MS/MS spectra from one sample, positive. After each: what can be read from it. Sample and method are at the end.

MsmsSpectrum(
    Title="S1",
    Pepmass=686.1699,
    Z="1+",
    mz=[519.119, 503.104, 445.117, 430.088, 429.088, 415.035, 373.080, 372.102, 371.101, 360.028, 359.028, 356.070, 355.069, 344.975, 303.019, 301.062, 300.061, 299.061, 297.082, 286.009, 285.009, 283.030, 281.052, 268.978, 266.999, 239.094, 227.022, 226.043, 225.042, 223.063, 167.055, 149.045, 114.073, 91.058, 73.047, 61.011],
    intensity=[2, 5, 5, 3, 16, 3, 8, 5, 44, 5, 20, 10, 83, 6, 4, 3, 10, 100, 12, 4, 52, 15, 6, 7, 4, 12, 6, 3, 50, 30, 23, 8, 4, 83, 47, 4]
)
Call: Likely siloxane background ion. (p = 0.95). Retention 458 s.

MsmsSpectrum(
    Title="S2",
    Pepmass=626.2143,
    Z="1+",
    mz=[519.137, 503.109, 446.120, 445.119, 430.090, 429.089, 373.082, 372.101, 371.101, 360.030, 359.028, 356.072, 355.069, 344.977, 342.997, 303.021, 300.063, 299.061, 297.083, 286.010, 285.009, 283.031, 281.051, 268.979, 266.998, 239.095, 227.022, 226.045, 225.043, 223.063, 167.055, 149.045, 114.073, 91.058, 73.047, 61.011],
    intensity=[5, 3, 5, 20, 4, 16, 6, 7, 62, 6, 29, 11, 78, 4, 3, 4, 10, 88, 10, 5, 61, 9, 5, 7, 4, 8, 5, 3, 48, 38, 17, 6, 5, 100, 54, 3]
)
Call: Likely siloxane background ion. (p = 0.95). Retention 451 s.

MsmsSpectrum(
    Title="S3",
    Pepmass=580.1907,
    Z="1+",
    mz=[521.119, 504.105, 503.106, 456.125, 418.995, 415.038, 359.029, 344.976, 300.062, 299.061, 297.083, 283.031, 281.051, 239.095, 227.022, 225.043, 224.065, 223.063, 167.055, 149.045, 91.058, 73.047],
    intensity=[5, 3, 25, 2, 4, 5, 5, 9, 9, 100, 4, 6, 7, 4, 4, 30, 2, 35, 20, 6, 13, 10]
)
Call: Likely siloxane background ion. (p = 0.95). Retention 456 s.

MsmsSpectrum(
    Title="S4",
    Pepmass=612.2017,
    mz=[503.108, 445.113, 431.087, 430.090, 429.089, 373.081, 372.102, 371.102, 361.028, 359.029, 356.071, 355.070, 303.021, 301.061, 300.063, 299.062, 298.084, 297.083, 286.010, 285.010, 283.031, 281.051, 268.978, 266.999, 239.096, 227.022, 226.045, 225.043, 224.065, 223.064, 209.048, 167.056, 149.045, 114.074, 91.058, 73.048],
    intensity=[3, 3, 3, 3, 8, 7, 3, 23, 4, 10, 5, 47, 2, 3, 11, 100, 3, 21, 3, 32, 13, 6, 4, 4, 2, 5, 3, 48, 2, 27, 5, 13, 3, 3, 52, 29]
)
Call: Likely siloxane background ion. (p = 0.95). Retention 440 s.

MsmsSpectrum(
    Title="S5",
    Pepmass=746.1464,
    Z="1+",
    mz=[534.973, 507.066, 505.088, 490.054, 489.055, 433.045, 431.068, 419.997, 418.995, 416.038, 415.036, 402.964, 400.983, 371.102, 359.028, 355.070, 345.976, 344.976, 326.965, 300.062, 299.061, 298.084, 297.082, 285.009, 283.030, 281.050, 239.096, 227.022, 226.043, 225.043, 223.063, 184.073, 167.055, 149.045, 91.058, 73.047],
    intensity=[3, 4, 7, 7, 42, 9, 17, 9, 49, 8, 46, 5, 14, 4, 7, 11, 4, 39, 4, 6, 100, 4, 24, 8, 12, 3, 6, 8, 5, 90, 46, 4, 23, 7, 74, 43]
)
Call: Likely siloxane background ion. (p = 0.95). Retention 445 s.

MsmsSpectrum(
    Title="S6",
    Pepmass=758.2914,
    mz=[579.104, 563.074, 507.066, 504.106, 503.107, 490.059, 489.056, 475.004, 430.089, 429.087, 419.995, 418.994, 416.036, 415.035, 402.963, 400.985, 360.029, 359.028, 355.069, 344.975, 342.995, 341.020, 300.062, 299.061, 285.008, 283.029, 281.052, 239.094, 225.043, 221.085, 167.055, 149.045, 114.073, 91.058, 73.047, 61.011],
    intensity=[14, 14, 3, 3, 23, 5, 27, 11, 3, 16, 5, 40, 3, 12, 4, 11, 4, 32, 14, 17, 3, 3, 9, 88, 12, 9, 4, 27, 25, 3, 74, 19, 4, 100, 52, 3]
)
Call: Likely siloxane background ion. (p = 0.95). Retention 457 s.

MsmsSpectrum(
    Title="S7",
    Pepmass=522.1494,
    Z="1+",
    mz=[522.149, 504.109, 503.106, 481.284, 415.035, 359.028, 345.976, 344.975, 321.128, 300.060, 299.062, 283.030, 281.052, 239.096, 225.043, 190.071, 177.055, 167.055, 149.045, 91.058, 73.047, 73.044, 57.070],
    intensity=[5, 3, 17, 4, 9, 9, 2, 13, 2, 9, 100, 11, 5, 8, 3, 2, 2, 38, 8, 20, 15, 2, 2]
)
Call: Likely siloxane background ion. (p = 0.95). Retention 448 s.

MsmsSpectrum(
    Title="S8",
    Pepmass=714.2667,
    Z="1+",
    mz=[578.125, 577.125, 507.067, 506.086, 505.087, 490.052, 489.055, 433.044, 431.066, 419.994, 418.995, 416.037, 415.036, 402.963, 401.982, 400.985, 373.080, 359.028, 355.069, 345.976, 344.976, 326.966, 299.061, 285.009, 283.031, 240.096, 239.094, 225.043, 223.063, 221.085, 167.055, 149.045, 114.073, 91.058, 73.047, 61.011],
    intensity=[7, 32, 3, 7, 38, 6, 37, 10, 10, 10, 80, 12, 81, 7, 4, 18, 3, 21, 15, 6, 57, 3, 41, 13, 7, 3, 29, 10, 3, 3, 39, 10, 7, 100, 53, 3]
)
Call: Likely siloxane background ion. (p = 0.95). Retention 456 s.

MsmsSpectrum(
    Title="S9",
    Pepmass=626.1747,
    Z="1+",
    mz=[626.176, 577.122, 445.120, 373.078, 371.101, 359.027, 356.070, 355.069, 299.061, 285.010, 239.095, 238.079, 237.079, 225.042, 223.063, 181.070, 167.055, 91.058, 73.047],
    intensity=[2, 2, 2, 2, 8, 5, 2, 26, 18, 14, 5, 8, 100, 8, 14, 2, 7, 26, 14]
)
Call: Likely siloxane background ion. (p = 0.95). Retention 456 s.

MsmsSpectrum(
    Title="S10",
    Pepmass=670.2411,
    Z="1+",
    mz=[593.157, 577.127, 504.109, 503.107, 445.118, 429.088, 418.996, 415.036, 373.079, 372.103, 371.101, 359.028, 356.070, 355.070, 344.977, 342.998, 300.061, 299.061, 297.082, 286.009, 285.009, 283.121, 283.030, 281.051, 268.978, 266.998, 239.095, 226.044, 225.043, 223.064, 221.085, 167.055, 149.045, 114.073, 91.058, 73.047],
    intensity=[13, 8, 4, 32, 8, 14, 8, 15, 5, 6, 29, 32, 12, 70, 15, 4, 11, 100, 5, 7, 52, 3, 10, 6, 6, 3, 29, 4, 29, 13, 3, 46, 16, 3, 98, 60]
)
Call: Likely siloxane background ion. (p = 0.95). Retention 447 s.

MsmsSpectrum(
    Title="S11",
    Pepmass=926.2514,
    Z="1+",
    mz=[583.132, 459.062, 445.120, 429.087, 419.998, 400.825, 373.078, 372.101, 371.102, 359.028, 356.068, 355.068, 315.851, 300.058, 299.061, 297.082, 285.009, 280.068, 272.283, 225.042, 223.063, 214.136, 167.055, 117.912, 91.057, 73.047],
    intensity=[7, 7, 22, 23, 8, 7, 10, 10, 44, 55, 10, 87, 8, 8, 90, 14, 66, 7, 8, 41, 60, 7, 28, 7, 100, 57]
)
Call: Likely siloxane background ion. (p = 0.95). Retention 443 s.

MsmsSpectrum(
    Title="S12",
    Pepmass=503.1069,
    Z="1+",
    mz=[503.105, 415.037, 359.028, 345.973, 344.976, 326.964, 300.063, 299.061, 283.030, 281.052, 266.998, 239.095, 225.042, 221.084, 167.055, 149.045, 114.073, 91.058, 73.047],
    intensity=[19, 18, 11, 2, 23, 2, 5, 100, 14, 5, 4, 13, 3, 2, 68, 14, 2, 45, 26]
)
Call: Likely siloxane background ion. (p = 0.95). Retention 454 s.

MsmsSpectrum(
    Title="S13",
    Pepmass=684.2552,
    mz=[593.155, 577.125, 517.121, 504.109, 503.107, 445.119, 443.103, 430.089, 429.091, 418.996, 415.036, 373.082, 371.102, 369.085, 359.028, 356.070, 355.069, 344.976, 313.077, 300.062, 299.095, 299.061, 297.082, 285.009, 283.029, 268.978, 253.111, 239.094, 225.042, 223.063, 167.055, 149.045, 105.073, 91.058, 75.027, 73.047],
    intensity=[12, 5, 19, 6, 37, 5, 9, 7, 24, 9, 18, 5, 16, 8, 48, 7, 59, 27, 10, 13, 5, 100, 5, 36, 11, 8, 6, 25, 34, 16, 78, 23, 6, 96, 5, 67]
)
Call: Likely siloxane background ion. (p = 0.95). Retention 457 s.

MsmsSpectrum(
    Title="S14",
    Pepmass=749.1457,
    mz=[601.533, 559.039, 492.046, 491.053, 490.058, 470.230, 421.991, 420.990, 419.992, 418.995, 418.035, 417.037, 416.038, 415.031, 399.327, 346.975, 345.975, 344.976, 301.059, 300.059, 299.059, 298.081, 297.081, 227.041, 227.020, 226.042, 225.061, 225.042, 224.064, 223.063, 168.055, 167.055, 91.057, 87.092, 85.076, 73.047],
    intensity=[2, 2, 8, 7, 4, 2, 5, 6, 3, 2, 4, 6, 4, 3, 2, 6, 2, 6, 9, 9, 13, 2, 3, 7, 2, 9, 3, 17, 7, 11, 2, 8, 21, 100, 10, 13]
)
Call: No annotation. Retention 444 s.

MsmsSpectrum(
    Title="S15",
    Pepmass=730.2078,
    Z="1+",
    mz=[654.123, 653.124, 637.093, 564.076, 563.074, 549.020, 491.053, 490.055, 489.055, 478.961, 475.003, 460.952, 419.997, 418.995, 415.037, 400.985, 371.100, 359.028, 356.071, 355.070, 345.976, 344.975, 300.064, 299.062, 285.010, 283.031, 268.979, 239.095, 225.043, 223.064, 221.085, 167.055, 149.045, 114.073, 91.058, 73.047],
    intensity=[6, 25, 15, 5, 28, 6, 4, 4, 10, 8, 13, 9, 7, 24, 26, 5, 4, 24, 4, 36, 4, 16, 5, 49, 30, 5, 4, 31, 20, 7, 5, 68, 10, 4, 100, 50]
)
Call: Likely siloxane background ion. (p = 0.95). Retention 449 s.

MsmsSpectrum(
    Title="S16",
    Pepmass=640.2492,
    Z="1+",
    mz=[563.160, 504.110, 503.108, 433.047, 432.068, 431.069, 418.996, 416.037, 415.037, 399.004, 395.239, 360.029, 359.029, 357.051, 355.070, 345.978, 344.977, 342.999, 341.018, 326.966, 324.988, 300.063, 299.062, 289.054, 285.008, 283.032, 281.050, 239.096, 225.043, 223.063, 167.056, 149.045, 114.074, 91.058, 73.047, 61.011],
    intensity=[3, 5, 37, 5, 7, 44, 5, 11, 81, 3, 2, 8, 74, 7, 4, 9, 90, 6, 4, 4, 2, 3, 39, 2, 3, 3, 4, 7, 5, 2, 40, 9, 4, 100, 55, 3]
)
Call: Likely siloxane background ion. (p = 0.95). Retention 440 s.

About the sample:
Source: Homo sapiens
Sample metadata: treatment: metformin; method: positive mode LC-MS, Q Exactive; material: cancer cell extract
Data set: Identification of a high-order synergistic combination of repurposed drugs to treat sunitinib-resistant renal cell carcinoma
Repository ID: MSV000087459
